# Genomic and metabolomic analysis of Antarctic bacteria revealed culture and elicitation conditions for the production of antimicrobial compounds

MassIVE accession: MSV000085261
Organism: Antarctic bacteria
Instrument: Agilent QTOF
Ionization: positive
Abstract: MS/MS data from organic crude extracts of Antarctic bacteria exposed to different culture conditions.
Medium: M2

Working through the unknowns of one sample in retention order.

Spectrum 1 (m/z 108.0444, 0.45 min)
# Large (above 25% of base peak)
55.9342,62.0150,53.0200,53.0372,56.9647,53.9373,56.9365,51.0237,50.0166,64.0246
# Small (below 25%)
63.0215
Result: The ion is C6H6NO+. This scan alone may not settle the call. Some main peaks are unassigned, so the spectrum may be mixed.

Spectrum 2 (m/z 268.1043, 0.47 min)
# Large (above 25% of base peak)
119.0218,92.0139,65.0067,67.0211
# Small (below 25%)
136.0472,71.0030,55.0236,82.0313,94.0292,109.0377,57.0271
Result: Likely formula C10H13N5O4 ([M+H]+, ion C10H14N5O4+). This scan alone may not settle the call. (p = 0.74).
Peaks: 94.0292 = C5H4NO+ loss of C5H10N4O3

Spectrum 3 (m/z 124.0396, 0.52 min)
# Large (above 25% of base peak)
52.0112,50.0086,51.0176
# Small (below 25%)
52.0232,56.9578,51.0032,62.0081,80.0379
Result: The ion is C6H6NO2+. This scan alone may not settle the call. Some main peaks are unassigned, so the spectrum may be mixed.

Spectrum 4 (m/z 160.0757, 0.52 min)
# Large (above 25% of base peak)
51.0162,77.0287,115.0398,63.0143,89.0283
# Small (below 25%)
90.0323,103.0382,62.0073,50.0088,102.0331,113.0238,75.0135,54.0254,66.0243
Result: Tentative composition C10H10NO+. Some main peaks are unassigned, so the spectrum may be mixed.

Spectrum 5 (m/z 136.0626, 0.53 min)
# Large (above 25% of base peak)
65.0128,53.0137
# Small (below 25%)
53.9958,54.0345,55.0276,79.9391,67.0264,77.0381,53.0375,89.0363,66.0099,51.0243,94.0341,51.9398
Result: The ion is C5H6N5+. This scan alone may not settle the call. (p = 0.93).
Peaks: 65.0128 = C3HN2+ loss of C2H5N3; 55.0276 = C2H3N2+ loss of C3H3N3; 54.0345 = C3H4N+ loss of C2H2N4; 53.0137 = C2HN2+ loss of C3H5N3

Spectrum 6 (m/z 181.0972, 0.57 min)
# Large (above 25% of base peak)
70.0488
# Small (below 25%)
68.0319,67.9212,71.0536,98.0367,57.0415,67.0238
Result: Tentative composition C9H13N2O2+. This scan alone may not settle the call. Some main peaks are unassigned, so the spectrum may be mixed.

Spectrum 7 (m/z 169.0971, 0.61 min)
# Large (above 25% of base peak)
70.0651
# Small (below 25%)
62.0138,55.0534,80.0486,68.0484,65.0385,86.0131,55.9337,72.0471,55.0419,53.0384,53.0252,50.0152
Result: Likely formula C8H12N2O2 ([M+H]+, ion C8H13N2O2+). (p = 0.80).
Candidates for C8H12N2O2 [M+H]+, with the chance of each: Cyclo(-Ala-Pro), CC1N=C(O)C2CCCN2C1=O (0.12); ethyl 2-cyanopyrrolidine-1-carboxylate, CCOC(=O)N1CCCC1C#N (0.05); not listed (0.83)
Peaks: 80.0486 = C5H6N+ loss of C3H7NO2; 70.0651 = C4H8N+ loss of C4H5NO2; 68.0484 = C4H6N+ loss of C4H7NO2; 65.0385 = C5H5+ loss of C3H8N2O2; 55.0534 = C4H7+ loss of C4H6N2O2; 53.0384 = C4H5+ loss of C4H8N2O2

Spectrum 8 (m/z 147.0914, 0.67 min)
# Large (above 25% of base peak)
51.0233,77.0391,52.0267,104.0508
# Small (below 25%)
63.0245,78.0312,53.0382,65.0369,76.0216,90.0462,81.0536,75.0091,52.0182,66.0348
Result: [M+H]+ of C9H10N2; best candidate, uncertain: Dimethylbenzimidazole, Cc1cc2nc[nH]c2cc1C. (p = 0.50).
Candidates for C9H10N2 [M+H]+, with the chance of each: Dimethylbenzimidazole, Cc1cc2nc[nH]c2cc1C (0.50); 1,3-Dimethylpyrrolo[1,2-a]pyrazine, Cc1cn2cccc2c(C)n1 (0.06); 3,4-Dimethylpyrrolo[1,2-a]pyrazine, Cc1ncc2cccn2c1C (0.05); not listed (0.39)
Peaks: 77.0391 = C6H5+ loss of C3H6N2; 66.0348 = C4H4N+ loss of C5H7N; 65.0369 = C5H5+ loss of C4H6N2; 53.0382 = C4H5+ loss of C5H6N2; 52.0182 = C3H2N+ loss of C6H9N; 51.0233 = C4H3+ loss of C5H8N2
